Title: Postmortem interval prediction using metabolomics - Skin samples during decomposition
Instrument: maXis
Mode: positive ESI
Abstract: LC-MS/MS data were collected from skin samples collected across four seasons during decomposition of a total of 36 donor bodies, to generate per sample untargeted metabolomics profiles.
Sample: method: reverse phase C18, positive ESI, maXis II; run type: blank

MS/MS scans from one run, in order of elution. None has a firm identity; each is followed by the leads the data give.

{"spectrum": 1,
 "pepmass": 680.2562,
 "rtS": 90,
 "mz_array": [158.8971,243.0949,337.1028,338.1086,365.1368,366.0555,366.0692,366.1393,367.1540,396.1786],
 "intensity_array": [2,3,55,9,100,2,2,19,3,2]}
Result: Candidate ion formulas, none certain: C32H42NO15+, score 0.13.

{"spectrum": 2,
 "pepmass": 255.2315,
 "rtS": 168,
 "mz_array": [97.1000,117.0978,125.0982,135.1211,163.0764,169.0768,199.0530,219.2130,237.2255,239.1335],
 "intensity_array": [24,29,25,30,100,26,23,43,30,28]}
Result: Tentative composition C16H31O2+. Much of the strong signal is not assigned to this ion.

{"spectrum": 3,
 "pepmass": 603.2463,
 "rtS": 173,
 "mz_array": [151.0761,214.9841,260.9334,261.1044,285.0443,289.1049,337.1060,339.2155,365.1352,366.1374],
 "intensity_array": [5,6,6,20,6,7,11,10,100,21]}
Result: Tentative composition C37H35N2O6+.
Fragment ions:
- 337.1060 C20H17O5+
- 289.1049 C16H17O5+
- 261.1044 C17H13N2O+
- 151.0761 C9H11O2+
Candidates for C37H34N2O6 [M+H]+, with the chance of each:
- 15% COCON(C)C(=O)C1=C(c2ccccc2)c2ccccc2C12C(C(=O)N(C)OCOC)=C(c1ccccc1)c1ccccc12
- 85% something else
